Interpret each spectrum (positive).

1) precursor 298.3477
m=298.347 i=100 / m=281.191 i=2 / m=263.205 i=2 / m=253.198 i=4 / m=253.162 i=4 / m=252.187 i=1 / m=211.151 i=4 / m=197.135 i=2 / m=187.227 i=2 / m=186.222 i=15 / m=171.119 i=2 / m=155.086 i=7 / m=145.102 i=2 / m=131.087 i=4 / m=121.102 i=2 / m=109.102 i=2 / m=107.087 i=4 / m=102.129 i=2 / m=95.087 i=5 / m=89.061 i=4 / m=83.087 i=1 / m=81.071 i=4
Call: Tentative composition C20H44N+. Eluted at 3.9 min.

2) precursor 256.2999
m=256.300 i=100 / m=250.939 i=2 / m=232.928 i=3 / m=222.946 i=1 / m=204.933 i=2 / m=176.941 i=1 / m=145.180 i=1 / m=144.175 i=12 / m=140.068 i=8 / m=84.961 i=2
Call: Composition C17H38N+; not identified further. This scan alone may not settle the call. Eluted at 3.9 min.

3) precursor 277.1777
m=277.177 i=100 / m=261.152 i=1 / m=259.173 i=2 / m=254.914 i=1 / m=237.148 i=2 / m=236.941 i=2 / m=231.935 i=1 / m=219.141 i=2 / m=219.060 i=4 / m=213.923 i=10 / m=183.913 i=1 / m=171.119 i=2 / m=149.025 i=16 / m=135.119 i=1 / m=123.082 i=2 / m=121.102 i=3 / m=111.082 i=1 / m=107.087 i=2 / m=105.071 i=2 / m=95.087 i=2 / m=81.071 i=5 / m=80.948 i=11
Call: No annotation. Eluted at 3.9 min.

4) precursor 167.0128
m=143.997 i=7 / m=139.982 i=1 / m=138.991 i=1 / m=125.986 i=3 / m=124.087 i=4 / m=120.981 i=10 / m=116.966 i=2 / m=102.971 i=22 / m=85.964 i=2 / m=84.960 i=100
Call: Likely inorganic or metal-containing ion. (p = 0.80). Eluted at 3.9 min.

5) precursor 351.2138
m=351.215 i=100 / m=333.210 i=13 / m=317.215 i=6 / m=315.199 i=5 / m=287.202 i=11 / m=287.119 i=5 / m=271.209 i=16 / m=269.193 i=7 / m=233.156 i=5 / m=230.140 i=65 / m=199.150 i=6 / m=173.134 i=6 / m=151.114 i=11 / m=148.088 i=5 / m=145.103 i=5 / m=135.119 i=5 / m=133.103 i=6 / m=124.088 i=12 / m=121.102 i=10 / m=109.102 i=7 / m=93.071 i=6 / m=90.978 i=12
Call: Tentative composition C18H32NaO5+. This scan alone may not settle the call. Eluted at 3.9 min.

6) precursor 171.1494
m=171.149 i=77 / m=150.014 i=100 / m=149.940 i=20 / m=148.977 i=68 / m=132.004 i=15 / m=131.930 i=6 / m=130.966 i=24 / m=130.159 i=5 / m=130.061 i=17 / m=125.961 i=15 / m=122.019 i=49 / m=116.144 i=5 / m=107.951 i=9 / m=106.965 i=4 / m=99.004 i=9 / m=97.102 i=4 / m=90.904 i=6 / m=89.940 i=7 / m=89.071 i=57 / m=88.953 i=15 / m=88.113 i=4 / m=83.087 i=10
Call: Tentative composition C9H19N2O+. This spectrum alone may not be enough to confirm it. Some main peaks are unassigned, so the spectrum may be mixed. Eluted at 3.9 min.

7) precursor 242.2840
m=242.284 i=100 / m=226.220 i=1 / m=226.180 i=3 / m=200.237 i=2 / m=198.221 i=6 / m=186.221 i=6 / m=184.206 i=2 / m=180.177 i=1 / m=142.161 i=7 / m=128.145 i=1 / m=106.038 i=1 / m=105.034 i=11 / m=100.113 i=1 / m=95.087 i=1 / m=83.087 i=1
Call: Composition C16H36N+; not identified further. Eluted at 3.9 min.

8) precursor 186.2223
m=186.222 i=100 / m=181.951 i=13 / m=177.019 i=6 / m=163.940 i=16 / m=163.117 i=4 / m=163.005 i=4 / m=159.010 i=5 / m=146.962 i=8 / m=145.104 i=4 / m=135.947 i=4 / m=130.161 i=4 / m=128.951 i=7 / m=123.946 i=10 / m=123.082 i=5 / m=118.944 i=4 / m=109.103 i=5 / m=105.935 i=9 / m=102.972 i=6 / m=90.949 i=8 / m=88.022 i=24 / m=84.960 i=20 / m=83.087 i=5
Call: Tentative composition C12H28N+. May be an in-source fragment. Eluted at 3.9 min.

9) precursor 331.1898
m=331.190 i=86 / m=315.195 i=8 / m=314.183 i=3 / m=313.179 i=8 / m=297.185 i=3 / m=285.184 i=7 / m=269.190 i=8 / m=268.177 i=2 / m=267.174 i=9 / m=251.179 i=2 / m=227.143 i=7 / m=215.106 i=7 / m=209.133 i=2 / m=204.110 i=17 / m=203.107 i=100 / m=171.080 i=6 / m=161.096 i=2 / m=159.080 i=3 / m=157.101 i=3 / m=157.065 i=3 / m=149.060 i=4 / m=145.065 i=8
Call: [M+H]+ of C20H26O4; best candidate, uncertain: 15-Hydroxy-7-oxodehydroabietic acid, CC(C)(O)c1ccc2c(c1)C(=O)CC1C(C)(C(=O)O)CCCC21C. Likely class: Prenol lipids. (p = 0.61). Eluted at 4.0 min.
Assigned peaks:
- 145.065: C10H9O+ loss of C10H18O3
- 171.080: C12H11O+ loss of C8H16O3
- 203.107: C13H15O2+ loss of C7H12O2
- 215.106: C14H15O2+ loss of C6H12O2
- 227.143: C16H19O+ loss of C4H8O3
- 267.174: C19H23O+ loss of CH2O2 + H2O
- 269.190: C19H25O+ loss of CH2O3
- 285.184: C19H25O2+ loss of CH2O2
- 313.179: C20H25O3+ loss of H2O
- 331.190: precursor
Structure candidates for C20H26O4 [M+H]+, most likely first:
- 15-Hydroxy-7-oxodehydroabietic acid, CC(C)(O)c1ccc2c(c1)C(=O)CC1C(C)(C(=O)O)CCCC21C, p=61%
- not listed, p=39%

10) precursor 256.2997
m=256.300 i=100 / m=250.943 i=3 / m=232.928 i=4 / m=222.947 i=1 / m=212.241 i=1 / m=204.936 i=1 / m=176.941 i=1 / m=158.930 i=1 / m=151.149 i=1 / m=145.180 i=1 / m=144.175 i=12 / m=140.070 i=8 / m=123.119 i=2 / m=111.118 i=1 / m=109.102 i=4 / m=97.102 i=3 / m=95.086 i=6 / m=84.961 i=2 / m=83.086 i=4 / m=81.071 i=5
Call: Composition C17H38N+; not identified further. Eluted at 4.0 min.

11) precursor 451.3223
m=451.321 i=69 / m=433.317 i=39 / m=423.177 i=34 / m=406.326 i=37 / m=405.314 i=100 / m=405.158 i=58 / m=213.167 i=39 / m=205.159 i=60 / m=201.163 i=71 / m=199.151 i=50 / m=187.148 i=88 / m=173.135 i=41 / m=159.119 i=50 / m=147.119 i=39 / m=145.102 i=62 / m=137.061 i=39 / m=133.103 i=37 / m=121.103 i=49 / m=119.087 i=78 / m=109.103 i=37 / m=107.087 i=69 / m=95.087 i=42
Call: Tentative composition C30H43O3+. This scan alone may not settle the call. Some main peaks are unassigned, so the spectrum may be mixed. Eluted at 4.0 min.

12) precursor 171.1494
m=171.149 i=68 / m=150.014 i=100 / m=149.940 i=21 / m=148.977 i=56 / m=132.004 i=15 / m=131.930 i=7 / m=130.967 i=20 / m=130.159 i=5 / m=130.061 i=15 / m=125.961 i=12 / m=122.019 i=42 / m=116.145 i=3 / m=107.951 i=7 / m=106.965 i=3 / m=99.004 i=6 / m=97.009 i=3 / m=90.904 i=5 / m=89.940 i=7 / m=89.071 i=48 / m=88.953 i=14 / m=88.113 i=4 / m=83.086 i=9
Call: Tentative composition C9H19N2O+. This spectrum alone may not be enough to confirm it. Some main peaks are unassigned, so the spectrum may be mixed. Eluted at 4.0 min.

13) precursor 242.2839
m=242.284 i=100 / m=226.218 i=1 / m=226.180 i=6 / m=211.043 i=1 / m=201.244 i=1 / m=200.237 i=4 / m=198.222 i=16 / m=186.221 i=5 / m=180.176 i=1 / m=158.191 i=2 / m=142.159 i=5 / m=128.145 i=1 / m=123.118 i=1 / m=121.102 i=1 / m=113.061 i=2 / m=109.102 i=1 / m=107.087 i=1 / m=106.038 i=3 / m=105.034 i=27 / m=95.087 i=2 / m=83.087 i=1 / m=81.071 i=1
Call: Composition C16H36N+; not identified further. Eluted at 4.0 min.

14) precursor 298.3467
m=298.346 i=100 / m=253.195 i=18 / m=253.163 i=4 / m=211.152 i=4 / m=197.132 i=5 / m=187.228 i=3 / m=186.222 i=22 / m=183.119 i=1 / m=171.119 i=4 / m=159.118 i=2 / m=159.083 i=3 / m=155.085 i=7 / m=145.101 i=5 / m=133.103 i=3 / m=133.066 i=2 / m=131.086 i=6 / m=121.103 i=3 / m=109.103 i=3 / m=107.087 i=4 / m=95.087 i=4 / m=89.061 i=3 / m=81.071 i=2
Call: Tentative composition C20H44N+. This scan alone may not settle the call. Eluted at 4.0 min.

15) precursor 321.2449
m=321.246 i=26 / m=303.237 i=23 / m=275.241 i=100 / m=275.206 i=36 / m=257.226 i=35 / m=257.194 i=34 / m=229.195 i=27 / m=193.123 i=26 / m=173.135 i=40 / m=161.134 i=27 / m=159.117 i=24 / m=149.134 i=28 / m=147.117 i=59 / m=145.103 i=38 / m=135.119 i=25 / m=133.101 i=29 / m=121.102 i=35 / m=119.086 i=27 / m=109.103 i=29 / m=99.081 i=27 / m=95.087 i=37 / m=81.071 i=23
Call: Fragments with one fitting formula: 119.086 C9H11+, 99.081 C6H11O+. Eluted at 4.0 min.

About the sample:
Study organism: Homo sapiens
Acquired on: Q Exactive
Preparation in this study: Soil swab extracts analysed by LC-MS/MS on a Q Exactive; injection blanks and an extraction blank included.
Health: post rupture
Material: soil beneath corpse left hip
Treatment: corpse decomposition
Setting: pine forest
Time: 8 days since placement
Title: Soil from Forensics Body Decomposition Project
